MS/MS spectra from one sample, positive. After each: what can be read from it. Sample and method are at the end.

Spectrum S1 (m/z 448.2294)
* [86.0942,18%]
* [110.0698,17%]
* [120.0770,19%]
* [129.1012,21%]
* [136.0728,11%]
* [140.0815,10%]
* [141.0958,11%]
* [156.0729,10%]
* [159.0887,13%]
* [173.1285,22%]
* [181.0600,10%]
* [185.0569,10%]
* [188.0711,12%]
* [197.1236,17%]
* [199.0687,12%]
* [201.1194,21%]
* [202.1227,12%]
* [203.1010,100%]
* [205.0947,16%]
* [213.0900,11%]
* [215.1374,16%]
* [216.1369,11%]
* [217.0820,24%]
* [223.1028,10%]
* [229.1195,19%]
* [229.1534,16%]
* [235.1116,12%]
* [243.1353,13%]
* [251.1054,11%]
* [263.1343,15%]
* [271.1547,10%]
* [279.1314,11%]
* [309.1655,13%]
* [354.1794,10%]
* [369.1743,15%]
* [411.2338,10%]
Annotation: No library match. No confident formula. Fragments with one fitting formula: 110.0698 C5H8N3+. Commonly read as 110.0698 (histidine immonium), though other structures fit. It comes off at 184 s.

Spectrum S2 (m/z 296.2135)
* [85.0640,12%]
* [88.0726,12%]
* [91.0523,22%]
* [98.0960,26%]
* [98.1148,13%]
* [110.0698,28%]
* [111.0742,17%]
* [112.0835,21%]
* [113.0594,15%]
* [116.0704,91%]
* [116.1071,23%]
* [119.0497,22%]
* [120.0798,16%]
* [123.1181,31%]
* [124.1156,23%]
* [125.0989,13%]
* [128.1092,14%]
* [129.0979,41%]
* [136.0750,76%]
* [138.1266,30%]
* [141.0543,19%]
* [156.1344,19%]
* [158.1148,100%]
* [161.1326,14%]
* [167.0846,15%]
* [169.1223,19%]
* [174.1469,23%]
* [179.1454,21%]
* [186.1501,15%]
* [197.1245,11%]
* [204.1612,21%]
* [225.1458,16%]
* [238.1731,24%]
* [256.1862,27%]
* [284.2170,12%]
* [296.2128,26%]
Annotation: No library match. No confident formula. Fragments with one fitting formula: 138.1266 C9H16N+, 120.0798 C8H10N+, 110.0698 C5H8N3+, 98.0960 C6H12N+. Commonly read as 120.0798 (phenylalanine immonium), 110.0698 (histidine immonium), though other structures fit. It comes off at 169 s.

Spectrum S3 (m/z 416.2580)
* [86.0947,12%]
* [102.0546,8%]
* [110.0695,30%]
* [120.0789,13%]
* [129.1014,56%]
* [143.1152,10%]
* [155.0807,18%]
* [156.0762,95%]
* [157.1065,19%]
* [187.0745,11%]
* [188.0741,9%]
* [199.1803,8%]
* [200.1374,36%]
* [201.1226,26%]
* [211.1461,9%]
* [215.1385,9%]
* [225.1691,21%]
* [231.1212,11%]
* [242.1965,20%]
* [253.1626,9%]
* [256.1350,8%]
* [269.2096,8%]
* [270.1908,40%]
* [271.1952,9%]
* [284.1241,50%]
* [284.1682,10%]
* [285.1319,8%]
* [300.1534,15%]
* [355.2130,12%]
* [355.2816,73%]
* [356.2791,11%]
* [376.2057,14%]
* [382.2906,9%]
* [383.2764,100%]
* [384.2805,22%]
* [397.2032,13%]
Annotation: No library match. No confident formula. Fragments with one fitting formula: 157.1065 C6H13N4O+, 102.0546 C4H8NO2+. It comes off at 204 s.

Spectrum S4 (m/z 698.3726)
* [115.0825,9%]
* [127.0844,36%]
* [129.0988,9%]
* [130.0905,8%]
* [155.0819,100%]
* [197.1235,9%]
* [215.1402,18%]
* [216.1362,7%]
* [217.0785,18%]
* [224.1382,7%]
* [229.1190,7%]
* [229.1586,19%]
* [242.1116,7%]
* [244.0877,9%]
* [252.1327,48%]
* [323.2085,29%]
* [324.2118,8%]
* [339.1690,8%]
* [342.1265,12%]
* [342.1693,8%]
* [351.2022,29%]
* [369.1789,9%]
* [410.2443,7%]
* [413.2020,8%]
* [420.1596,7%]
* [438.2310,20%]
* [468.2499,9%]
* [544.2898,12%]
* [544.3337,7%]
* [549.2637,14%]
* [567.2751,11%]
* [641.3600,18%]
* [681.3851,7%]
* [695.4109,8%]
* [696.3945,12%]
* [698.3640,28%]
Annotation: C31H52N7O11+; most likely C31H51N7O11 as [M+H]+. No structure assigned. Estimated probability 0.70. It comes off at 199 s.
Peaks: 197.1235 = C5H17N4O4+; 215.1402 = C13H17N3+•; 216.1362 = C14H18NO+; 217.0785 = C6H11N5O4+•; 224.1382 = C11H18N3O2+; 242.1116 = C10H16N3O4+; 252.1327 = C12H18N3O3+; 323.2085 = C21H27N2O+; 339.1690 = C20H23N2O3+; 468.2499 = C19H38N3O10+; 641.3600 = C30H51N5O10+•; 698.3640 = C31H52N7O11+ precursor

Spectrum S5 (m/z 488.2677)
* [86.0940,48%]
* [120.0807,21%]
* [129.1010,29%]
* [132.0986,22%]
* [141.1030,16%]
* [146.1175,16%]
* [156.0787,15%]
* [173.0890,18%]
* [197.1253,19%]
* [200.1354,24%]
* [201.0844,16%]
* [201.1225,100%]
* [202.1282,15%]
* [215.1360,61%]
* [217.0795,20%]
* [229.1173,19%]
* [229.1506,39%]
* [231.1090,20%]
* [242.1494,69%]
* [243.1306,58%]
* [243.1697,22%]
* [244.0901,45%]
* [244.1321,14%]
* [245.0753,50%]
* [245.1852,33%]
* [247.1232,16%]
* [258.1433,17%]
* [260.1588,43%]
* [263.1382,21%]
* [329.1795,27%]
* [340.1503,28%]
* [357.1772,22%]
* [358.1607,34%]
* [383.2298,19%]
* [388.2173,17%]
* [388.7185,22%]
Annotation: Best ion formula, uncertain: C21H38N5O8+. A better scan would help confirm this. Estimated probability 0.51. It comes off at 205 s.
Peaks: 120.0807 = C8H10N+; 129.1010 = C6H13N2O+; 146.1175 = C7H16NO2+; 197.1253 = C8H15N5O+•; 201.1225 = C9H17N2O3+; 217.0795 = C8H13N2O5+; 229.1173 = C10H17N2O4+; 243.1306 = C9H17N5O3+•; 243.1697 = C12H23N2O3+; 244.0901 = C9H14N3O5+; 245.0753 = C9H13N2O6+; 245.1852 = C12H25N2O3+; 258.1433 = C11H20N3O4+; 260.1588 = C11H22N3O4+; 263.1382 = C14H19N2O3+; 329.1795 = C14H25N4O5+; 357.1772 = C20H25N2O4+; 388.2173 = C16H30N5O6+

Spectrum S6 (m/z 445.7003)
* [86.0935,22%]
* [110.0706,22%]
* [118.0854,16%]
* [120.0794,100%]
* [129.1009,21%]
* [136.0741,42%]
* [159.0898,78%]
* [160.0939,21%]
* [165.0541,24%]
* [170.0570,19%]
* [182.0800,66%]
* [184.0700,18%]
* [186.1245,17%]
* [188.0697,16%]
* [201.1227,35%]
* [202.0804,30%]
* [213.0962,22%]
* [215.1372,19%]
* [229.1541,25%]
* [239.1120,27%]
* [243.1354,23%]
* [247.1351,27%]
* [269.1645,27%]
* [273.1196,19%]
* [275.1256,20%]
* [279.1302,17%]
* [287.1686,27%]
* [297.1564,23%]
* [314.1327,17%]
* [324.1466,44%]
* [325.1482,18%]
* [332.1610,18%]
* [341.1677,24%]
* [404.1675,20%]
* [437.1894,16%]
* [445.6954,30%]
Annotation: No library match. No confident formula. Fragments with one fitting formula: 159.0898 C10H11N2+, 120.0794 C8H10N+, 118.0854 C5H12NO2+. Commonly read as 159.0898 (tryptophan immonium), 120.0794 (phenylalanine immonium), though other structures fit. It comes off at 196 s.

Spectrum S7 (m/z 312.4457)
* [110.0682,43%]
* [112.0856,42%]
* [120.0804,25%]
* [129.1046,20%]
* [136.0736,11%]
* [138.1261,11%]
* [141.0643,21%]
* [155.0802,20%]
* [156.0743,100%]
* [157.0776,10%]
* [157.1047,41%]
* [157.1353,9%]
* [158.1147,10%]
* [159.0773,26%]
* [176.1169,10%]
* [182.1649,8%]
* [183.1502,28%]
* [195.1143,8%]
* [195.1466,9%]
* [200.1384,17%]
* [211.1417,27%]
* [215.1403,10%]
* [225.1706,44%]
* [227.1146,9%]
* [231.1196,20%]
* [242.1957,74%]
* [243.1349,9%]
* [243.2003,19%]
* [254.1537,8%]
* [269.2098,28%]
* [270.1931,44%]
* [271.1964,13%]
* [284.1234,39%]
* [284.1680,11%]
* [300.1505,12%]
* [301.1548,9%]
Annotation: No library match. No confident formula. Fragments with one fitting formula: 112.0856 C5H10N3+. It comes off at 206 s.

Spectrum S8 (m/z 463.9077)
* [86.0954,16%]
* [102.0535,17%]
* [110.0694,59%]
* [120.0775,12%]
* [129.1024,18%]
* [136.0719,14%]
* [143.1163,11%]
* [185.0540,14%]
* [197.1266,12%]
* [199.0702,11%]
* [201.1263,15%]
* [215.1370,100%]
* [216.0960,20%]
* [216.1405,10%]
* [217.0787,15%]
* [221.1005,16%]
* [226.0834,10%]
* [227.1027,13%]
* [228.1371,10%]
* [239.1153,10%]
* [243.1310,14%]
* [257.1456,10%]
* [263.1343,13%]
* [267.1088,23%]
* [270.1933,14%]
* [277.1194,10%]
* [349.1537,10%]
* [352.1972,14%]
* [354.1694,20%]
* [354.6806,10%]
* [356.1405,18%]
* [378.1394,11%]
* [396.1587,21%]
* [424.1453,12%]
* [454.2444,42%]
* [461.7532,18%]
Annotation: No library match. No confident formula. Fragments with one fitting formula: 102.0535 C4H8NO2+, 86.0954 C5H12N+. Commonly read as 86.0954 (leucine or isoleucine immonium), though other structures fit. It comes off at 185 s.

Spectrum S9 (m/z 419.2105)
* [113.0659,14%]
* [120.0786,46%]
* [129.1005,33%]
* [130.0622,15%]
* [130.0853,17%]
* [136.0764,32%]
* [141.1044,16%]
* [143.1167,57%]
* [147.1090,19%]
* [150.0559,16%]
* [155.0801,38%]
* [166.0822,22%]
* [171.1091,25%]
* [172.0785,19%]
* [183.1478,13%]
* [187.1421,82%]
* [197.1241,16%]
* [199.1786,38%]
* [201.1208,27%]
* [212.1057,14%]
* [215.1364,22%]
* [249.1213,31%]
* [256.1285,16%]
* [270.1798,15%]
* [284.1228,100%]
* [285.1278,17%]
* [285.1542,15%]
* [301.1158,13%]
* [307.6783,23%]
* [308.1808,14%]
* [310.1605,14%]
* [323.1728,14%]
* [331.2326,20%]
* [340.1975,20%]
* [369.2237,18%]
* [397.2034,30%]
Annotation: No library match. No confident formula. It comes off at 197 s.

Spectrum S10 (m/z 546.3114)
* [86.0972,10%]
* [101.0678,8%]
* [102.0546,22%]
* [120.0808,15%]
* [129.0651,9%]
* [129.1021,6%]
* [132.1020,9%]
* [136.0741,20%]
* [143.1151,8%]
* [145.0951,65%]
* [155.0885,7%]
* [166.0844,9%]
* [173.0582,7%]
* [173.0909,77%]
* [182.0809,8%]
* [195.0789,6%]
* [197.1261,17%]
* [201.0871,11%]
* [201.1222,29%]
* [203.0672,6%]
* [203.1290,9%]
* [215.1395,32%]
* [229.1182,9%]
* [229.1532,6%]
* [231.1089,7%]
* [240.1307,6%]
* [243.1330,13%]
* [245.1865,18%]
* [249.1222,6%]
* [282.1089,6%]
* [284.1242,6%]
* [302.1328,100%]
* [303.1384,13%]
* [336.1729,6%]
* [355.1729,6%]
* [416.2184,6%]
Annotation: Best ion formula, uncertain: C24H44N5O9+. Estimated probability 0.65. It comes off at 206 s.
Peaks: 102.0546 = C4H8NO2+; 120.0808 = C8H10N+; 129.0651 = C5H9N2O2+; 129.1021 = C6H13N2O+; 136.0741 = C8H10NO+; 166.0844 = C9H12NO2+; 173.0582 = C11H9O2+; 173.0909 = C7H13N2O3+; 182.0809 = C9H12NO3+; 195.0789 = C14H11O+; 197.1261 = C10H17N2O2+; 201.0871 = C11H11N3O+•; 201.1222 = C9H17N2O3+; 215.1395 = C13H17N3+•; 229.1532 = C11H21N2O3+; 243.1330 = C11H19N2O4+; 245.1865 = C15H23N3+•; 249.1222 = C13H17N2O3+; 302.1328 = C12H20N3O6+; 336.1729 = C13H26N3O7+; 355.1729 = C18H27O7+

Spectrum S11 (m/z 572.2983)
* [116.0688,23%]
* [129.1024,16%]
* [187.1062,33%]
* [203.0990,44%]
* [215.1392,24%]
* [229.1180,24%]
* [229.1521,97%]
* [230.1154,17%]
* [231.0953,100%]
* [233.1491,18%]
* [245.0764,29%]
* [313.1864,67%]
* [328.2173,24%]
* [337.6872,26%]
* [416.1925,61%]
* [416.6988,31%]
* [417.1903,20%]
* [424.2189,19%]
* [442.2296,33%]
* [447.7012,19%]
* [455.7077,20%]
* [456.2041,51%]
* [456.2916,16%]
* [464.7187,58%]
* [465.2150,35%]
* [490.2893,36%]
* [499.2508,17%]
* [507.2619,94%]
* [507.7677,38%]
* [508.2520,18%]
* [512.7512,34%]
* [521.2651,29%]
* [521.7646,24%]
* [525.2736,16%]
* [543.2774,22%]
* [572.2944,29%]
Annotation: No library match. No confident formula. Fragments with one fitting formula: 116.0688 C5H10NO2+. It comes off at 185 s.

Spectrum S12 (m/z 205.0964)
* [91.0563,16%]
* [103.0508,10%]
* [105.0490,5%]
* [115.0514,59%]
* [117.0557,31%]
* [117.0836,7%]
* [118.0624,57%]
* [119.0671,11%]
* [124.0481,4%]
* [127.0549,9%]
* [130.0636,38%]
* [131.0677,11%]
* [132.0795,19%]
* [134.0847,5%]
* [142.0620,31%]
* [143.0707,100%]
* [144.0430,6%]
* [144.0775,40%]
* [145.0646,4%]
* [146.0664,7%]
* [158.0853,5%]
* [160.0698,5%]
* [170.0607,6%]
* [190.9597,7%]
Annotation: Best ion formula, uncertain: C11H13N2O2+. A better scan would help confirm this. Much of the strong signal is not assigned to this ion. It comes off at 81 s.

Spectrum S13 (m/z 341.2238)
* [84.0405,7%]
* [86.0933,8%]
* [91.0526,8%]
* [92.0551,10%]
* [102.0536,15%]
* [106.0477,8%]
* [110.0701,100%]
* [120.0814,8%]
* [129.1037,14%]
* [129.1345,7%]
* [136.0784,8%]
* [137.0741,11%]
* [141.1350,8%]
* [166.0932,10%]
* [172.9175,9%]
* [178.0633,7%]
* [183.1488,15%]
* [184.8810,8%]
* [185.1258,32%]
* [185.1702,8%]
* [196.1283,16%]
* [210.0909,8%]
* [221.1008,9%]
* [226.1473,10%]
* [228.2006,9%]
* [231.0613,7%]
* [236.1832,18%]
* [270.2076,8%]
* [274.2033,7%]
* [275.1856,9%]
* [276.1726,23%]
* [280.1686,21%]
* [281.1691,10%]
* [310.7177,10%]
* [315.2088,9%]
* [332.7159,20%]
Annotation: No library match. No confident formula. Fragments with one fitting formula: 110.0701 C5H8N3+, 102.0536 C4H8NO2+, 91.0526 C7H7+. Commonly read as 110.0701 (histidine immonium), though other structures fit. It comes off at 155 s.

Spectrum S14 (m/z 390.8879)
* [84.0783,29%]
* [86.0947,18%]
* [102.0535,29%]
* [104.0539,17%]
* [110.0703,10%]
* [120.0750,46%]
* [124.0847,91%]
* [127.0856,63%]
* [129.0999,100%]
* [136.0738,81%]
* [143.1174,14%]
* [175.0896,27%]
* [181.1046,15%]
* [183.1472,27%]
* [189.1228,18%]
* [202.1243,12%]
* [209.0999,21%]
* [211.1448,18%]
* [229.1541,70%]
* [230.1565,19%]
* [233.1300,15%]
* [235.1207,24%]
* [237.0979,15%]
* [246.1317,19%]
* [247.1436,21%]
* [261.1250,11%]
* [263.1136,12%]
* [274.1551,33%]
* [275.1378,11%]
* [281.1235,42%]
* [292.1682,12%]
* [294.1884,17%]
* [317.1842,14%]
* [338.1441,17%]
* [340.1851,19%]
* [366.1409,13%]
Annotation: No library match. No confident formula. Fragments with one fitting formula: 143.1174 C7H15N2O+, 110.0703 C5H8N3+, 102.0535 C4H8NO2+. It comes off at 193 s.

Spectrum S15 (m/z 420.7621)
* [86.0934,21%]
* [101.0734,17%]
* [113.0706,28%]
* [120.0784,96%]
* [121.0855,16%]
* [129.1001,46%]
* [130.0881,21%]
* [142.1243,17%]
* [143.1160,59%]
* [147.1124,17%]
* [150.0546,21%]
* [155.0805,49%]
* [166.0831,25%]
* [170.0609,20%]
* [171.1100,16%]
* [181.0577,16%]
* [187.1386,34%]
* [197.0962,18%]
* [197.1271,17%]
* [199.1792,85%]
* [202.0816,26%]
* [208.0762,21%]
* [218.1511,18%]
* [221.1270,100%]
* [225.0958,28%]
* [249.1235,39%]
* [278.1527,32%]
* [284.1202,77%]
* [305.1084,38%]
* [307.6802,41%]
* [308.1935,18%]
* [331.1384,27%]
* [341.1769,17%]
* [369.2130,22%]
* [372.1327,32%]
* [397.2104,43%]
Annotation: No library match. No confident formula. Fragments with one fitting formula: 121.0855 C5H13O3+, 113.0706 C5H9N2O+. It comes off at 195 s.

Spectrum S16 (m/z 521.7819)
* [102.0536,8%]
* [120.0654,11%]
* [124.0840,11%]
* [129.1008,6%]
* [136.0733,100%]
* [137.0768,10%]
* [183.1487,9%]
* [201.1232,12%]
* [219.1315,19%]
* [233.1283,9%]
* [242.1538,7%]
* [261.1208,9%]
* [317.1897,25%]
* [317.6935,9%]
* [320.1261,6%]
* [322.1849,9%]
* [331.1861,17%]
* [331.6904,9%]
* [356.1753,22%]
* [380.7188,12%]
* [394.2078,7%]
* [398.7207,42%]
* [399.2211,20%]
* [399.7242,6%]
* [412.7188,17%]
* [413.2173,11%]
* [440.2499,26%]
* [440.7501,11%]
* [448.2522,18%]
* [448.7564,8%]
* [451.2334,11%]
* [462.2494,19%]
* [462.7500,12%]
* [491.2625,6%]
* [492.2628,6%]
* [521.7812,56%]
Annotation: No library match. No confident formula. Fragments with one fitting formula: 120.0654 C4H10NO3+, 102.0536 C4H8NO2+. It comes off at 201 s.

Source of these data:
Sample origin: Homo sapiens
Instrument: maXis
This injection: clinical group: cystic fibrosis; method: Bruker maXis Impact II, C18 reversed-phase LC-MS/MS; extract: ethyl acetate and methanol; material: sputum
Project: Longitudinal CF Sputum Samples
Tags: Cystic Fibrosis
